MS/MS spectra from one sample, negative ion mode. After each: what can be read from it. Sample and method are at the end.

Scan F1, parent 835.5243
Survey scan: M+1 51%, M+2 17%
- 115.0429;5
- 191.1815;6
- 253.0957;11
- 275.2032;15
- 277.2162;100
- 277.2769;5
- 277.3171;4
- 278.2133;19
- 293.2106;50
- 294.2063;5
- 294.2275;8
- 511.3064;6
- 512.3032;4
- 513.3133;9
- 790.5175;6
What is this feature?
Ion formula probably C46H75O13-. A better scan would help confirm this. Estimated probability 0.83. Retention time: 3.0 min. CE 20.
Peak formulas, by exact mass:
191.1815 = C14H23-
275.2032 = C18H27O2-
277.2162 = C18H29O2-
293.2106 = C18H29O3-
511.3064 = C31H43O6-

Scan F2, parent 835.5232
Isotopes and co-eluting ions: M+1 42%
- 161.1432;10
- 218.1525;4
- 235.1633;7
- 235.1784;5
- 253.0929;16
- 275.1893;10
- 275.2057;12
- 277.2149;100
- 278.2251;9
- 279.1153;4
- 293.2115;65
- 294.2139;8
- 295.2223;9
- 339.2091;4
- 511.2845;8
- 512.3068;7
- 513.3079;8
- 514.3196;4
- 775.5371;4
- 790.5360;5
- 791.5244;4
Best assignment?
Ion formula probably C46H75O13-. A better scan would help confirm this. Retention time: 3.0 min. CE 20.

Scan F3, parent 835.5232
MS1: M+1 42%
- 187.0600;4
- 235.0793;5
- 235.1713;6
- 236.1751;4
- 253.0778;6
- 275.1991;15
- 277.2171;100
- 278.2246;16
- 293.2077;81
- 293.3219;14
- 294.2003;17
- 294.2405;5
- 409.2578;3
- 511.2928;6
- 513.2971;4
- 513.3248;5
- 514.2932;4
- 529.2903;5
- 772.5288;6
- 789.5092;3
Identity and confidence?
Ion formula probably C46H75O13-. A better scan would help confirm this. Estimated probability 0.83. Retention time: 3.0 min. CE 20.
Peak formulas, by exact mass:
235.1713 = C15H23O2-
277.2171 = C18H29O2-
278.2246 = C18H30O2-•
293.3219 = C21H41-
294.2003 = C21H26O-•
511.2928 = C27H43O9-
513.3248 = C31H45O6-

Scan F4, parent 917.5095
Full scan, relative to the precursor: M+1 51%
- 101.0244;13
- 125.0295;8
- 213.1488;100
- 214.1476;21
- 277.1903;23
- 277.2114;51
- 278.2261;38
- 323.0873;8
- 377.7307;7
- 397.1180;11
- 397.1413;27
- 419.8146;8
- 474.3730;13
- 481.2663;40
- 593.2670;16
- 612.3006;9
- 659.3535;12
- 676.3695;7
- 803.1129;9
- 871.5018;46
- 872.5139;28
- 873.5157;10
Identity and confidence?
Precursor loses CH2O2 to 871.5018. Retention time: 2.1 min. CE 20.

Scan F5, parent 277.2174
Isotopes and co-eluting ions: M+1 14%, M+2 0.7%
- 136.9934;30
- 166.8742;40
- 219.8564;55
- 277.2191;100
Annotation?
Ion formula probably C18H29O2-. Some main peaks are unassigned, so the spectrum may be mixed. Retention time: 2.4 min. CE 20.

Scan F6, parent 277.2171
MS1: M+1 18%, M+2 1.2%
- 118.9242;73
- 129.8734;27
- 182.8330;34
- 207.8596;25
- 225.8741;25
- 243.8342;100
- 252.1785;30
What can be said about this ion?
Ion formula probably C18H29O2-. A better scan would help confirm this. Some main peaks are unassigned, so the spectrum may be mixed. Retention time: 2.4 min. CE 20.

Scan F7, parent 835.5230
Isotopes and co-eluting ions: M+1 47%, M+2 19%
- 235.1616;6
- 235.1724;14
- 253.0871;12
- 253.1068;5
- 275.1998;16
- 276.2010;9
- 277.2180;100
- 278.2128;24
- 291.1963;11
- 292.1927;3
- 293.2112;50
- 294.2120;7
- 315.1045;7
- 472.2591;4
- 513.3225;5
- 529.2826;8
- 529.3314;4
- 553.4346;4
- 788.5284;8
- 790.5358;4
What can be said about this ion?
Ion formula probably C46H75O13-. Estimated probability 0.84. Retention time: 3.0 min. CE 20.
Peak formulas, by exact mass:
253.0871 = C16H13O3-
253.1068 = C13H17O5-
277.2180 = C18H29O2-
291.1963 = C18H27O3-
293.2112 = C18H29O3-
315.1045 = C21H15O3-
513.3225 = C31H45O6-
529.2826 = C30H41O8-

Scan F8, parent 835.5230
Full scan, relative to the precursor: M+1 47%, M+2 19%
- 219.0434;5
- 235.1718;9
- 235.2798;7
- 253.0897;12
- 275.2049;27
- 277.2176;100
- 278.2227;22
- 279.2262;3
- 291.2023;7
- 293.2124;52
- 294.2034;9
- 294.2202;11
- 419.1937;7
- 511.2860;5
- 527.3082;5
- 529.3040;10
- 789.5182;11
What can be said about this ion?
Ion formula probably C46H75O13-. A better scan would help confirm this. Estimated probability 0.83. Retention time: 3.0 min. CE 20.
Peak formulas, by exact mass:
235.1718 = C15H23O2-
277.2176 = C18H29O2-
293.2124 = C18H29O3-
294.2202 = C18H30O3-•
419.1937 = C19H31O10-
527.3082 = C24H47O12-
529.3040 = C27H45O10-
789.5182 = C45H73O11- (CH2O2 lost)

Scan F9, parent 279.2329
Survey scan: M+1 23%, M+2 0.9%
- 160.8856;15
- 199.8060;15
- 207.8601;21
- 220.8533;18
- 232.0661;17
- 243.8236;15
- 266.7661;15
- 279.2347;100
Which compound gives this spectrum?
Ion formula probably C18H31O2-. Some main peaks are unassigned, so the spectrum may be mixed. Retention time: 2.7 min. CE 20.

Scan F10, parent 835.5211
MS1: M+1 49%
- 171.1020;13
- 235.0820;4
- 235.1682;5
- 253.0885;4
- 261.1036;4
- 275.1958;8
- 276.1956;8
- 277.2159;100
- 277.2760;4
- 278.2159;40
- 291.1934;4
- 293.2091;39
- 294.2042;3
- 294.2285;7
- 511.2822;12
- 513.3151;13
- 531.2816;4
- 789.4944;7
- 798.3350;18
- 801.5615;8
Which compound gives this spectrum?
Ion formula probably C46H75O13-. A better scan would help confirm this. Some main peaks are unassigned, so the spectrum may be mixed. Retention time: 3.0 min. CE 20.

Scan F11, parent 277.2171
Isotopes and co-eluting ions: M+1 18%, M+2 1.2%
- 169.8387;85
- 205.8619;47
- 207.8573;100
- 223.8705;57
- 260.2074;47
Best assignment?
Ion formula probably C18H29O2-. Some main peaks are unassigned, so the spectrum may be mixed. Retention time: 2.4 min. CE 20.

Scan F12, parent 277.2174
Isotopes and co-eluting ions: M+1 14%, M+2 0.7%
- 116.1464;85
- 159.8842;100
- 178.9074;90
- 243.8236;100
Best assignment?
Ion formula probably C18H29O2-. Some main peaks are unassigned, so the spectrum may be mixed. Retention time: 2.4 min. CE 20.

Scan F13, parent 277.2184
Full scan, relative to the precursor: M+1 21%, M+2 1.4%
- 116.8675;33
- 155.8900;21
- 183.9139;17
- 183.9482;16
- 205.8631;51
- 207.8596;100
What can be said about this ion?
Ion formula probably C18H29O2-. A better scan would help confirm this. Some main peaks are unassigned, so the spectrum may be mixed. Retention time: 2.4 min. CE 20.

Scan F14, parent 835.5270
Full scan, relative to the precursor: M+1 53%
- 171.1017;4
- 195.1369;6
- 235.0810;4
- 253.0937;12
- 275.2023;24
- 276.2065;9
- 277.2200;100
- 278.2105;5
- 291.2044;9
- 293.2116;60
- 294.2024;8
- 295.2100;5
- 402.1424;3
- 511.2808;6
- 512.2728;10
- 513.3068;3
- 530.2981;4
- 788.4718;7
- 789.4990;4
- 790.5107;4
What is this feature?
Ion formula probably C46H75O13-. A better scan would help confirm this. Retention time: 3.0 min. CE 20.

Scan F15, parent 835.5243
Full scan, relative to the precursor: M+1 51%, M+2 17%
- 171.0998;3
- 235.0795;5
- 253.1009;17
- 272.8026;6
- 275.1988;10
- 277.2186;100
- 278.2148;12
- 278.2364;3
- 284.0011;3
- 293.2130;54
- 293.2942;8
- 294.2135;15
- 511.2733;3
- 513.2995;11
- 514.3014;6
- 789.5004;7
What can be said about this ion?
Ion formula probably C46H75O13-. A better scan would help confirm this. Estimated probability 0.83. Retention time: 3.0 min. CE 20.
Peak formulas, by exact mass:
253.1009 = C20H13-
277.2186 = C18H29O2-
293.2130 = C18H29O3-

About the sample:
Listed for the study as a whole: Arabidopsis thaliana, Oryza sativa, Solanum melongena, blank sample
Mass spectrometer: Waters XEVO-G2QTOF
Study: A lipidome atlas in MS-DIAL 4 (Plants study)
